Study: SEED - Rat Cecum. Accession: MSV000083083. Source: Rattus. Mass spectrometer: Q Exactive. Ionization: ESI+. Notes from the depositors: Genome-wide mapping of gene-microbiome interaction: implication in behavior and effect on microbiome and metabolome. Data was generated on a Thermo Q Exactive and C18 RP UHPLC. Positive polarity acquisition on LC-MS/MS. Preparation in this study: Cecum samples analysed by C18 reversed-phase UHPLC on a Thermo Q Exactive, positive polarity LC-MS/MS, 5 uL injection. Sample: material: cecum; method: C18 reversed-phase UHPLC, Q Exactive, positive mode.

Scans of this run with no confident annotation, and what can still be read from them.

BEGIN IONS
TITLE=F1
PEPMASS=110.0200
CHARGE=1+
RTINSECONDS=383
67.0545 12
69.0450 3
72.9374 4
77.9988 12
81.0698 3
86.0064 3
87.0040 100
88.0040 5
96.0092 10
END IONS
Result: Probably not a sample metabolite as such: magnesium adduct ion, MgC2H4N3O+. A better scan would help confirm this.

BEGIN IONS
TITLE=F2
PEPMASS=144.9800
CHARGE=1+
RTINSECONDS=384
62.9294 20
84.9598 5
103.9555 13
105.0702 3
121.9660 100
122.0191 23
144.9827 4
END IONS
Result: Reads as inorganic or metal-containing ion.

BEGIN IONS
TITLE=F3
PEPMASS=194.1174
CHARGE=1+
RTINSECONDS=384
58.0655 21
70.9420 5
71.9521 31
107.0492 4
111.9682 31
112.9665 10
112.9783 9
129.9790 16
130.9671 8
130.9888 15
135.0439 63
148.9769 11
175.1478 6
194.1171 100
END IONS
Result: Losses from the precursor: C3H9N to 135.0439. Fragments: 135.0439 C8H7O2+, 58.0655 C3H8N+. C11H16NO2+; most likely C11H16NO2 as [M]+. No structure assigned.

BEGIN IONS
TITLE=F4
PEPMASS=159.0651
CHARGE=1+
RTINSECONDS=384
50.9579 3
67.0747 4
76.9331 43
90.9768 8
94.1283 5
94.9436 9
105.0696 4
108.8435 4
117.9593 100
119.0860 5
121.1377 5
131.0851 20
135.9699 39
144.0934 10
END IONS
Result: Reads as inorganic or metal-containing ion.

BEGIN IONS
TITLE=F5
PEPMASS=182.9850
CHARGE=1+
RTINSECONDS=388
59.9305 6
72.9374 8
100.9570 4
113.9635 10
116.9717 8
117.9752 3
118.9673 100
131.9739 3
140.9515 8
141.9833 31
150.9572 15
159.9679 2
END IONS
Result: Reads as inorganic or metal-containing ion.

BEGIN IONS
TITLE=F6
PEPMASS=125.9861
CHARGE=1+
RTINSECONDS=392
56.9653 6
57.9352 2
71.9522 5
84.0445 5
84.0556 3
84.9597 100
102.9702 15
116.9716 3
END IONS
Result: Probably not a sample metabolite as such: calcium adduct ion, CaC3H4NO2+.

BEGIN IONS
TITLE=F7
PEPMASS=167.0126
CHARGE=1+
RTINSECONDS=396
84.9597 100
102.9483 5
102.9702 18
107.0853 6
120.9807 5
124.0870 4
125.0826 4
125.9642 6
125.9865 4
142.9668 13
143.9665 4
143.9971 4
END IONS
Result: Reads as inorganic or metal-containing ion.

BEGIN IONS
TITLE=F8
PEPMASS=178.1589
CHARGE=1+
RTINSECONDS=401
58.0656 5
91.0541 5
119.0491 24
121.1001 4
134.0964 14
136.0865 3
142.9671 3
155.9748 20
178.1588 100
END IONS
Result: Peaks explained: 134.0964 C9H12N+, 91.0541 C7H7+. Ion formula probably C12H20N+.

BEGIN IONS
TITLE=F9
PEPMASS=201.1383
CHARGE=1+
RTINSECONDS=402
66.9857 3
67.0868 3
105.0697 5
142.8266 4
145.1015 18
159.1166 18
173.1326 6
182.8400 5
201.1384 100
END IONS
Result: Fragments: 159.1166 C12H15+, 145.1015 C11H13+, 105.0697 C8H9+. Ion formula probably C13H17N2+.

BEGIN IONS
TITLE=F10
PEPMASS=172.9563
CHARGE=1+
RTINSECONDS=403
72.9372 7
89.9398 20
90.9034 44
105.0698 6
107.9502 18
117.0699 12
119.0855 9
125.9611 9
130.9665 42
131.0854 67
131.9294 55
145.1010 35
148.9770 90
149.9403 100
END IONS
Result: Reads as inorganic or metal-containing ion.

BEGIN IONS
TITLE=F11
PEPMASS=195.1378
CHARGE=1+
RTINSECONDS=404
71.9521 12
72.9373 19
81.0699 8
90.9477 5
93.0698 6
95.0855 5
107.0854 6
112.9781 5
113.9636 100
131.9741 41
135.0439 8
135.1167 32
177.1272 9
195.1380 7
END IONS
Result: Losses from the precursor: C2H4O2 to 135.1167. C12H19O2+; most likely C12H18O2 as [M+H]+. No structure assigned. Some main peaks are unassigned, so the spectrum may be mixed.

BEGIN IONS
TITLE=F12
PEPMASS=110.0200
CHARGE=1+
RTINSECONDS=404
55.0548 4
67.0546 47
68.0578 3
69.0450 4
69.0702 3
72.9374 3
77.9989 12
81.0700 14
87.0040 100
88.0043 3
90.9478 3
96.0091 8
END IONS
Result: Probably not a sample metabolite as such: magnesium adduct ion, MgC2H4N3O+. A better scan would help confirm this.

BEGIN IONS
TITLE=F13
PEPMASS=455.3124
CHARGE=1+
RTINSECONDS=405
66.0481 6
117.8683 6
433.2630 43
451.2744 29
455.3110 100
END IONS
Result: Ion formula C27H44NaO4+; adduct and structure open. Another ion of the same compound would help confirm this.

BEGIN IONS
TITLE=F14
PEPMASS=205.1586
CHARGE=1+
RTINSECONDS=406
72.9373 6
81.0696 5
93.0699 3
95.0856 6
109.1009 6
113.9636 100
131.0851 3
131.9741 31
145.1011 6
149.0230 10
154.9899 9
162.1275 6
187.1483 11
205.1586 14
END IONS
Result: Losses from the precursor: H2O to 187.1483. Fragment formulas: 187.1483 C14H19+, 145.1011 C11H13+, 109.1009 C8H13+, 95.0856 C7H11+, 81.0696 C6H9+. Ion formula C14H21O+; adduct and structure open. Some main peaks are unassigned, so the spectrum may be mixed.

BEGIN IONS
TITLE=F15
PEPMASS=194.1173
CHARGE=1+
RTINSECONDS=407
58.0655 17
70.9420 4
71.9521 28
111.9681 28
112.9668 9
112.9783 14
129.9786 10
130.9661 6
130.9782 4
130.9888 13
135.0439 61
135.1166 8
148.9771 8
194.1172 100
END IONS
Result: Losses from the precursor: C3H9N to 135.0439. Main product ions: 135.1166 C10H15+, 135.0439 C8H7O2+, 58.0655 C3H8N+. C11H16NO2+; most likely C11H16NO2 as [M]+. No structure assigned.

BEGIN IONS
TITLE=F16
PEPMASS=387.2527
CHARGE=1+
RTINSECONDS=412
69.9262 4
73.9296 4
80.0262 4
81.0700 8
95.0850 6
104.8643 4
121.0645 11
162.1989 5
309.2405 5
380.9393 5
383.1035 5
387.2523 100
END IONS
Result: Assigned ions: 121.0645 C8H9O+, 81.0700 C6H9+. Ion formula probably C24H35O4+.

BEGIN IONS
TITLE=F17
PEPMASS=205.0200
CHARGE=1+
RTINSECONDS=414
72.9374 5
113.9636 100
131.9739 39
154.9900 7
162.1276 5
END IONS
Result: Reads as inorganic or metal-containing ion.

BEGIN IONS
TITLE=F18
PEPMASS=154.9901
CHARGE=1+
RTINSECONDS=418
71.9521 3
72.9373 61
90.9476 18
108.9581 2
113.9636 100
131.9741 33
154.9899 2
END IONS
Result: Reads as inorganic or metal-containing ion.

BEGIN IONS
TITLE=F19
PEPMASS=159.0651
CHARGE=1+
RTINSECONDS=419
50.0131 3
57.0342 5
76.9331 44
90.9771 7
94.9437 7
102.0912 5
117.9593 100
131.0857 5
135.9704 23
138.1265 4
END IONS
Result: Reads as inorganic or metal-containing ion.

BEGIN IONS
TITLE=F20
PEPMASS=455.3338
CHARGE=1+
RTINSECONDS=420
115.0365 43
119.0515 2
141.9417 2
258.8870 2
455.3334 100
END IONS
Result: Ion formula probably C24H48NaO6+.

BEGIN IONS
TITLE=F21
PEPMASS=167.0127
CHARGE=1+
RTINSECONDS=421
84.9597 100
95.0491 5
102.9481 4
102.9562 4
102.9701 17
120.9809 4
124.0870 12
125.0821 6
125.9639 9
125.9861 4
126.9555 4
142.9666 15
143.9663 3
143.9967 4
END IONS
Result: Reads as inorganic or metal-containing ion.

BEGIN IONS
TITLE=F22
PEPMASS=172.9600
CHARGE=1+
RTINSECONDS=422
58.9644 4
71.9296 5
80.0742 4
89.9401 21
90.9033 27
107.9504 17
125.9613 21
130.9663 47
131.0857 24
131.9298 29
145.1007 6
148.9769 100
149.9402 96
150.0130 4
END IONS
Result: Reads as inorganic or metal-containing ion.

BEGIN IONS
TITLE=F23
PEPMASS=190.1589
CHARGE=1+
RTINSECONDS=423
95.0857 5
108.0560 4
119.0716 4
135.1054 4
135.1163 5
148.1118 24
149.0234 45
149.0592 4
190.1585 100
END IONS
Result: Losses from the precursor: C3H6 to 148.1118. Ion formula C13H20N+; adduct and structure open. A better scan would help confirm this.

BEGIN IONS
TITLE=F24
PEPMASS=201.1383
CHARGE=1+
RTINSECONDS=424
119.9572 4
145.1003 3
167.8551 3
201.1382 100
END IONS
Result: Ion formula C13H17N2+; adduct and structure open. A better scan would help confirm this.

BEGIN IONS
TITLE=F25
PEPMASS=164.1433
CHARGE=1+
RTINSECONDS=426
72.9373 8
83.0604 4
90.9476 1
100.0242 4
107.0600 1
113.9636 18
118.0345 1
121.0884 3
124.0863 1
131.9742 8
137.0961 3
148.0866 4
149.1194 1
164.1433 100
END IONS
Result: Reads as inorganic or metal-containing ion. A better scan would help confirm this.

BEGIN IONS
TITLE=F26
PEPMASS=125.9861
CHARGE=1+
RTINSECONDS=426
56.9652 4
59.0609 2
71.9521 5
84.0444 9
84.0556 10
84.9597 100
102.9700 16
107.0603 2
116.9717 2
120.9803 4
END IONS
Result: Probably not a sample metabolite as such: calcium adduct ion, CaC3H4NO2+.

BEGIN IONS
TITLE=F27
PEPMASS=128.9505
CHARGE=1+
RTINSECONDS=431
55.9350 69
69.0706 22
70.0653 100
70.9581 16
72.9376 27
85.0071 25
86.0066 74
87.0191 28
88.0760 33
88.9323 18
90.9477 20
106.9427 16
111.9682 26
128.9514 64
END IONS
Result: Probably not a sample metabolite as such: iron adduct ion, FeC2H3NO2+. A better scan would help confirm this.

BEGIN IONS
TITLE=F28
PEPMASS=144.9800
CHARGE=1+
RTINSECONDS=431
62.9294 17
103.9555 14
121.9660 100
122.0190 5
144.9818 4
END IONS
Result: Reads as inorganic or metal-containing ion. A better scan would help confirm this.

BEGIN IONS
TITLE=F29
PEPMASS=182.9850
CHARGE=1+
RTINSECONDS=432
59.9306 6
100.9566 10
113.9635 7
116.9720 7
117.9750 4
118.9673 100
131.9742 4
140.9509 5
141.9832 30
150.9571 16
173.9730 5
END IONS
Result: Reads as inorganic or metal-containing ion.
